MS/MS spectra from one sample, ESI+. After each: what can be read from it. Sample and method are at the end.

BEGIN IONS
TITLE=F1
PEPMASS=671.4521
671.4458 999 precursor
335.1824 505
391.2107 275 C22H31O6+
336.1891 89
392.2109 74
337.2779 41
668.4612 30
338.2853 27
391.1451 25
317.1734 24
277.1811 22
END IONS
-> Best ion formula, uncertain: C38H64NaO8+. Elutes at 13.2 min.

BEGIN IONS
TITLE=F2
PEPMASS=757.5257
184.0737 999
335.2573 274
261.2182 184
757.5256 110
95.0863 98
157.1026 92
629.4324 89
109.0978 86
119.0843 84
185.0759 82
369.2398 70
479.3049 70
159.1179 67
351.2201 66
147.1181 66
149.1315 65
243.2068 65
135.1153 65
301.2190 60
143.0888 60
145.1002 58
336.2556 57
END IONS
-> By mass alone: 149.1315 C11H17+, 145.1002 C11H13+, 95.0863 C7H11+. Formula: undetermined. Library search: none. Elutes at 13.4 min.

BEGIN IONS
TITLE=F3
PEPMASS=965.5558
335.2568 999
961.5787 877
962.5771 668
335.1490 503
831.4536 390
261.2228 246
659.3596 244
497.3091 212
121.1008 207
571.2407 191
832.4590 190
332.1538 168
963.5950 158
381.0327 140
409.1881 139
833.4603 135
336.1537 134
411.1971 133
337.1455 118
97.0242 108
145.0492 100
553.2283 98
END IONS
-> By mass alone: 121.1008 C9H13+. Formula: undetermined. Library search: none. Elutes at 13.4 min.

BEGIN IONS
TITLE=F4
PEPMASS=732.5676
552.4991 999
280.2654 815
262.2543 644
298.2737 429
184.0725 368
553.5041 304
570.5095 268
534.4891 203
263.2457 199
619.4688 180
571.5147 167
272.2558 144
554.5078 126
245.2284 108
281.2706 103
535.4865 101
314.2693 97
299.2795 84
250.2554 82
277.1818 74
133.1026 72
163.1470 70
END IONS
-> Losses from the precursor: C6H10O5 to 570.5095, C6H12O6 to 552.4991. By mass alone: 163.1470 C12H19+. Formula: undetermined. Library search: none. Elutes at 13.5 min.

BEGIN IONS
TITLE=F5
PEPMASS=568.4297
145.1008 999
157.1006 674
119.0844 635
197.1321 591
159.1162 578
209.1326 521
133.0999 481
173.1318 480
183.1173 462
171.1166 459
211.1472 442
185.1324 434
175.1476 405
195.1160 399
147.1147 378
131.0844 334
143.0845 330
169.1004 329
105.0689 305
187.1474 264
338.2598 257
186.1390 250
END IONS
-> By mass alone: 173.1318 C13H17+, 171.1166 C13H15+, 169.1004 C13H13+, 159.1162 C12H15+, 157.1006 C12H13+, 145.1008 C11H13+, 143.0845 C11H11+, 131.0844 C10H11+, 119.0844 C9H11+, 105.0689 C8H9+. Formula: undetermined. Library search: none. Elutes at 13.6 min.

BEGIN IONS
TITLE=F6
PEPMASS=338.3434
121.1008 999 C9H13+
135.1159 943 C10H15+
95.0843 905 C7H11+
107.0841 900
100.0741 825
111.0797 695 C7H11O+
338.3411 668 precursor
114.0907 666 C6H12NO+
93.0693 622 C7H9+
97.0644 607 C6H9O+
97.0990 585
149.1303 581
109.1003 554 C8H13+
321.3163 456 C22H41O+ loss of NH3
303.3054 433 C22H39+ loss of H2O + NH3
111.1163 432 C8H15+
125.0953 398 C8H13O+
139.1095 363
163.1491 332
296.3315 325 C20H42N+ loss of C2H2O
177.1618 311
153.1257 305
END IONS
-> C22H44NO+; most likely C22H43NO as [M+H]+. No structure assigned. Likely class: Fatty Acyls. Elutes at 13.7 min.

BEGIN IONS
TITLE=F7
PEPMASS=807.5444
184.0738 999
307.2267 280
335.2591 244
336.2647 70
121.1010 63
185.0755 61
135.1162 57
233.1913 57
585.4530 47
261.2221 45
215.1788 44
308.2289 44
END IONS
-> By mass alone: 135.1162 C10H15+, 121.1010 C9H13+. Formula: undetermined. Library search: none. Elutes at 13.8 min.

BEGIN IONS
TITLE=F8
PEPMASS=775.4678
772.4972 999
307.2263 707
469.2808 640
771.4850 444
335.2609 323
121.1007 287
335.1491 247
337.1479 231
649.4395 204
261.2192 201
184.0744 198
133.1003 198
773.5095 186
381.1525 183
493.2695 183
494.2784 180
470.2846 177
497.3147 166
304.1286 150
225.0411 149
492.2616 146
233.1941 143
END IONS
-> By mass alone: 133.1003 C10H13+, 121.1007 C9H13+. Formula: undetermined. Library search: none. Elutes at 13.8 min.

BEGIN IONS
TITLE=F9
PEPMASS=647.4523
647.4465 999 precursor
335.1828 519
391.2065 210 C20H32NaO6+
645.4930 184
336.1864 98
392.2153 72 C20H33NaO6+•
391.1347 36
337.1839 35 C15H29O8+
313.2705 30
END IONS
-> Best ion formula, uncertain: C36H64NaO8+. Elutes at 13.9 min.

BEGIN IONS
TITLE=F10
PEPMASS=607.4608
137.0602 999 C8H9O2+
277.1805 872 C17H25O3+
249.1836 413 C16H25O2+
231.1726 330 C16H23O+
313.2726 320 C19H37O3+
351.2190 177
295.1938 166
547.2661 145
179.1017 134
278.1848 117
314.2788 96
151.0705 93
221.1916 87
239.2339 87
590.4578 86
138.0624 85
104.1039 81
165.0870 72
189.1283 70
125.0594 70 C7H9O2+
589.4416 68 C36H61O6+ loss of H2O
161.0947 67 C11H13O+
END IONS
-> Best ion formula, uncertain: C36H63O7+. Elutes at 13.9 min.

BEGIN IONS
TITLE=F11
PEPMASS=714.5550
262.2519 999 C18H32N+
263.2549 189
516.4754 126 C34H62NO2+
280.2630 115 C18H34NO+
250.2516 104 C17H32N+
534.4868 77 C34H64NO3+
517.4796 52
233.2256 46 C17H29+
END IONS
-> C40H76NO9+; most likely C40H75NO9 as [M+H]+. No structure assigned. Likely class: Sphingolipids. Elutes at 14.1 min.

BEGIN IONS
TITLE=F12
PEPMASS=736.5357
736.5291 999 precursor
627.4592 29
609.4420 11
623.4263 9
304.2596 8 C18H35NNaO+
554.5078 8
482.3087 5
628.4574 5
END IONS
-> Best ion formula, uncertain: C40H75NNaO9+. This scan alone may not settle the call. Elutes at 14.1 min.

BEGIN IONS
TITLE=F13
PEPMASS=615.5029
615.4969 999 precursor
337.2709 408 C21H37O3+
261.2200 397 C18H29O+
597.4843 354 C39H65O4+ loss of H2O
335.2585 332 C21H35O3+
161.1305 272
147.1145 242
135.1146 237
123.1147 208
163.1461 203
259.2029 200
598.4908 193 C39H66O4+•
175.1486 186 C13H19+
145.0988 168
523.4501 165 C36H59O2+ loss of C3H8O3
187.1483 160 C14H19+
133.0995 154
541.4518 148
149.1318 145 C11H17+
95.0832 139
109.0983 139
107.0852 138 C8H11+
END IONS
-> Best ion formula, uncertain: C39H67O5+. Elutes at 14.1 min.

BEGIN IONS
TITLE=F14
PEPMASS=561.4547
559.3937 999
311.2601 453
233.1896 428 C16H25O+
215.1778 387 C16H23+
561.4529 328 precursor
307.2284 293
135.1157 291 C10H15+
543.4425 278 C35H59O4+ loss of H2O
303.1573 270 C18H23O4+
121.0994 250
469.4075 203
247.1312 179 C15H19O3+
219.1747 161 C15H23O+
205.1933 157 C15H25+
149.1330 139 C11H17+
109.0995 138
147.1173 136 C11H15+
173.1324 128 C13H17+
187.1492 114
325.2797 113
544.4445 111
159.1173 109 C12H15+
END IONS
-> Composition C35H61O5+; not identified further. Likely class: Glycerolipids. This scan alone may not settle the call. Elutes at 14.3 min.

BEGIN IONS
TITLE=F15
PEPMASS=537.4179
313.2728 999 C19H37O3+
147.1167 639 C11H15+
281.1782 589
171.1147 347
314.2733 291
105.0680 286
207.1376 237 C13H19O2+
519.4023 229 C32H55O5+ loss of H2O
161.1322 214 C12H17+
93.0695 184 C7H9+
107.0849 175 C8H11+
189.1269 159 C13H17O+
119.0846 153 C9H11+
95.0858 137 C7H11+
147.0804 136 C10H11O+
208.1415 119
239.2351 119 C16H31O+
257.2509 119
172.1180 116
282.2802 115
91.0505 113
256.2672 113
END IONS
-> Best ion formula, uncertain: C32H57O6+. Elutes at 14.3 min.

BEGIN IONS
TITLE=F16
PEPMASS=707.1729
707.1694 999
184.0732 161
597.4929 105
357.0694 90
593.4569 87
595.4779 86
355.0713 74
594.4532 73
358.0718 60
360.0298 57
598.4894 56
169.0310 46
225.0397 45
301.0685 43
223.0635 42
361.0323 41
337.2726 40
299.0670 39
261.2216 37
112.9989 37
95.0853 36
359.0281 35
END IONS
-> By mass alone: 95.0853 C7H11+. Formula: undetermined. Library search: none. Elutes at 14.4 min.

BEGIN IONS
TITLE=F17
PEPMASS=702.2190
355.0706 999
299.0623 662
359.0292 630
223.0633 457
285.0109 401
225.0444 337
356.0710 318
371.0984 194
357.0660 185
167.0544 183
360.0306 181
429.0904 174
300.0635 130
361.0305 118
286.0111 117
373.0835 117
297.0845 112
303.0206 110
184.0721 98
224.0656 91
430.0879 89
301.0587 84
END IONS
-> Likely siloxane background ion. Elutes at 14.4 min.

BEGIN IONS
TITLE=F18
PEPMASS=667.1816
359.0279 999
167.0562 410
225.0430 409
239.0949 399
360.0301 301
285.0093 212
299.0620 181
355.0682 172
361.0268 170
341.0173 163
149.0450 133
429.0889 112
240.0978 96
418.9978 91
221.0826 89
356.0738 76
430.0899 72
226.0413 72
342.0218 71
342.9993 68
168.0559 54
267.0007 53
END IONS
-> Likely siloxane background ion. Elutes at 14.4 min.

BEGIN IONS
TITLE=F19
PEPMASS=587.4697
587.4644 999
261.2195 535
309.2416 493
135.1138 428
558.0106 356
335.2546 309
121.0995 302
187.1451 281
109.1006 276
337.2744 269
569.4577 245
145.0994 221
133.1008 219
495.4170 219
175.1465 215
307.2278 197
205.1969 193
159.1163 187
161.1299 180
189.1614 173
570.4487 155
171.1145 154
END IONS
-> Best ion formula, uncertain: C37H63O5+. Elutes at 14.4 min.

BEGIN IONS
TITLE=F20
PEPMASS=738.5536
738.5518 999 precursor
627.4570 178
625.4318 49
736.5345 48
610.4637 44
95.0857 42 C7H11+
626.4669 42
337.2767 38 C24H35N+•
306.2778 38
293.2282 37
112.9984 36
134.9801 36
121.0990 35
629.4840 34
541.2034 32
262.2624 32
125.1287 31
433.2343 30
188.8714 30
429.2299 30
END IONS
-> Probably HexCer 34:1;O3, C40H77NO9, as [M+Na]+. Another ion of the same compound would help confirm this. Elutes at 14.6 min.

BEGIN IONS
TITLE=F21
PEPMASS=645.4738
645.4709 999 precursor
333.2023 408 C18H30NaO4+
389.2249 282
313.2714 106 C19H37O3+
547.3986 87
390.2289 75
334.2067 75
147.1221 56
643.4623 56
314.2812 47
389.1785 45
257.2478 43 C16H33O2+
133.0973 40
293.2188 39
173.1370 37
442.2993 36
441.2685 35
119.0850 31 C9H11+
335.1766 31
187.1751 30
337.2595 30 C17H37O6+
END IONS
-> Best ion formula, uncertain: C37H66NaO7+. Elutes at 14.7 min.

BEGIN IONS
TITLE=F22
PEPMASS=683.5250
401.2655 999 C25H37O4+
683.5234 885 precursor
571.4702 287 C37H63O4+
402.2684 243
403.2755 88
311.2567 80 C19H35O3+
572.4754 71
569.4555 65 C37H61O4+
260.2086 59
237.2225 55
161.1357 48
259.2055 46 C18H27O+
335.2589 44 C21H35O3+
312.2655 42
570.4691 41
261.2263 40
END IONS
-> Best ion formula, uncertain: C43H71O6+. This scan alone may not settle the call. Elutes at 14.9 min.

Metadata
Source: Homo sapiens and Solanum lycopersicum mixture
Instrument: maXis
Study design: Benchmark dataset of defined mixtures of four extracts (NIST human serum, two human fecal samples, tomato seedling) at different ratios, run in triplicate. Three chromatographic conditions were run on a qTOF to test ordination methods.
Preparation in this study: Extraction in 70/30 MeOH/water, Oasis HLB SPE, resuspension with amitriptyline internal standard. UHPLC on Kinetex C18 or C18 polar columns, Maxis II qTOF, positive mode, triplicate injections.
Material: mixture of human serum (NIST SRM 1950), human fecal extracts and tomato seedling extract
Serum percent: 0
Extract: 70/30 methanol/water, SPE Oasis HLB
Title: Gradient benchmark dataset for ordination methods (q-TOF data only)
